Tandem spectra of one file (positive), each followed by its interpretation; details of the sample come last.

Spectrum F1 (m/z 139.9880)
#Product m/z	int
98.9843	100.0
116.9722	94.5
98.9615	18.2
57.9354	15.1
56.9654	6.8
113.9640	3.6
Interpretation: Likely inorganic or metal-containing ion. Estimated probability 0.80. Retention 8.7 min.

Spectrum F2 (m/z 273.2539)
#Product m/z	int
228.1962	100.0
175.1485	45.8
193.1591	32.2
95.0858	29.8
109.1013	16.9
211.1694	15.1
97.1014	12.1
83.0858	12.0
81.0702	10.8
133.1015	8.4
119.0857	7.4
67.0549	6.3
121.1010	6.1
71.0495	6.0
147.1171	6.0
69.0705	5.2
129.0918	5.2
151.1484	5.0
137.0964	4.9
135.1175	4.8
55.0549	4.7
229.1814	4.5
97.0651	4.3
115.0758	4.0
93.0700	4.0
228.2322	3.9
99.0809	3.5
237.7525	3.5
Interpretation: Candidate ion formulas, none certain: C15H33N2O2+ 0.17. Mass differences fit C2H7N to 228.1962. Fragments with one fitting formula: 129.0918 C7H13O2+, 109.1013 C8H13+, 97.1014 C7H13+, 95.0858 C7H11+, 83.0858 C6H11+, 81.0702 C6H9+, 71.0495 C4H7O+, 69.0705 C5H9+, 67.0549 C5H7+. Retention 8.7 min.

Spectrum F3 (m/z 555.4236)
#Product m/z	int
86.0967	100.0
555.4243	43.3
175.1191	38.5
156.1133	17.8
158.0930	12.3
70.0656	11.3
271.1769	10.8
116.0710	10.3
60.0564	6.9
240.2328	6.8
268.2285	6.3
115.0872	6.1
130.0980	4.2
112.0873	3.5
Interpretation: Fragments with one fitting formula: 158.0930 C6H12N3O2+, 156.1133 C7H14N3O+, 116.0710 C5H10NO2+, 115.0872 C5H11N2O+, 86.0967 C5H12N+, 70.0656 C4H8N+. Possible markers: 86.0967 (leucine or isoleucine immonium). Retention 8.8 min.

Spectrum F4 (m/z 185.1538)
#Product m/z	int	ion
149.1328	100.0	C11H17+
83.0858	70.3	C6H11+
69.0703	65.0	C5H9+
107.0857	41.3	C8H11+
93.0701	40.9	C7H9+
167.1433	31.6	C11H19O+
97.0651	27.8	C6H9O+
121.1015	27.2	C9H13+
55.0548	26.6	C4H7+
81.0701	20.9	C6H9+
111.0808	20.0	C7H11O+
57.0705	19.0	C4H9+
109.1014	18.6	C8H13+
95.0857	17.0	C7H11+
97.1014	14.1	C7H13+
67.0547	13.2	C5H7+
71.0859	11.5	C5H11+
117.9800	11.2
71.0496	10.3	C4H7O+
120.9651	9.9
123.1169	9.7	C9H15+
84.9600	8.6
114.9565	8.5
125.0961	7.4	C8H13O+
79.0545	7.3	C6H7+
116.9721	7.1
57.0340	6.6	C3H5O+
85.0650	5.9	C5H9O+
129.0911	5.7	C7H13O2+
125.1328	5.5	C9H17+
83.0495	5.2	C5H7O+
143.9811	5.1
115.9639	5.1
115.0754	4.2	C6H11O2+
132.9667	4.1
101.0598	4.0
Interpretation: Likely delta-Undecalactone, CCCCCCC1CCCC(=O)O1 or a close isomer (C11H20O2, [M+H]+). Estimated probability 0.79. Retention 8.8 min.
Candidates, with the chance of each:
delta-Undecalactone, CCCCCCC1CCCC(=O)O1 as [M+H]+ 31%
11-hydroxyundecanoic acid, O=C(O)CCCCCCCCCCO as [M+H-H2O]+ 6%
CCCCCCC1(C)CCC(=O)O1 as [M+H]+ 4%
not listed 59%

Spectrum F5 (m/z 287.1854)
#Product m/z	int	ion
215.1282	100.0	C11H19O4+
71.0859	90.0	C5H11+
99.0806	79.4	C6H11O+
113.0598	68.8	C6H9O2+
187.0968	23.3	C9H15O4+
71.0495	22.1	C4H7O+
69.0703	8.5	C5H9+
117.0909	5.6	C6H13O2+
251.2004	5.0
55.0549	4.4	C4H7+
173.1179	4.2	C9H17O3+
Interpretation: Tentative composition C15H27O5+. This scan alone may not settle the call. Estimated probability 0.69. Retention 8.9 min.
Candidates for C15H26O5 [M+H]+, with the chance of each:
4-oxopentadecanedioic acid, O=C(O)CCCCCCCCCCC(=O)CCC(=O)O 21%
not listed 79%

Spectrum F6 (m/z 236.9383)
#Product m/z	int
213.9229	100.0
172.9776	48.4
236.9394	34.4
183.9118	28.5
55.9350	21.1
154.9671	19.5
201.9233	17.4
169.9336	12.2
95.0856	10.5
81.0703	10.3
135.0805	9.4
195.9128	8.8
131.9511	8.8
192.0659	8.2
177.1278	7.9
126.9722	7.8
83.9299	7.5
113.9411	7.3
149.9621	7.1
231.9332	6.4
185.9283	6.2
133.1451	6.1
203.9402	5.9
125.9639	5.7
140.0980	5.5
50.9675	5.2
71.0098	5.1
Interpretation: Likely inorganic or metal-containing ion. Estimated probability 0.80. Retention 8.9 min.

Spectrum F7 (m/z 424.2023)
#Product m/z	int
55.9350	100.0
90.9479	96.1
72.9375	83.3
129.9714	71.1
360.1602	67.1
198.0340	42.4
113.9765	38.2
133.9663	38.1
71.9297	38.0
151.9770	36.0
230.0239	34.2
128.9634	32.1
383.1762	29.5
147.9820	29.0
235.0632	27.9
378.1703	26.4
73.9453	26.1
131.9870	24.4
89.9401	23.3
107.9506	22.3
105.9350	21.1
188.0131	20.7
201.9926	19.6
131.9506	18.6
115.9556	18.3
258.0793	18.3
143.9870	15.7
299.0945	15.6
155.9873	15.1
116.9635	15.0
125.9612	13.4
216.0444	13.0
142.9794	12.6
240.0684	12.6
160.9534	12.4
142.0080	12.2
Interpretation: Reads as iron adduct ion (FeC17H39N3O3Cl+). Estimated probability 0.73. Retention 9.0 min.

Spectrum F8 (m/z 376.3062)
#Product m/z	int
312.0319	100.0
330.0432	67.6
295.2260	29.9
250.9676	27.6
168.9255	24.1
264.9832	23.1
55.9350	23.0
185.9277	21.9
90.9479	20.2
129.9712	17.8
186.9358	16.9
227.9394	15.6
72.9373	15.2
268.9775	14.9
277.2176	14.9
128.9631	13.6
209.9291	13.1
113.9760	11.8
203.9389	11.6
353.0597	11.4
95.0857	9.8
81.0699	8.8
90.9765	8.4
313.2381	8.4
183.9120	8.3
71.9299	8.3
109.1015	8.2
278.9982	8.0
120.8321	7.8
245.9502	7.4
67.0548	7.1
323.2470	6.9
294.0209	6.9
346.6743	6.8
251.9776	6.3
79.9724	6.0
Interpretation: Ion formula C20H42NO5+; adduct and structure open. This scan alone may not settle the call. Much of the strong signal is not assigned to this ion. Retention 9.0 min.

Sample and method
MS platform: Q Exactive
Run details: material: Cheese; extract: methanol-water 1:1; method: reverse phase C18, positive ESI, Q Exactive
Title: Burger ingredients common human diet
Repository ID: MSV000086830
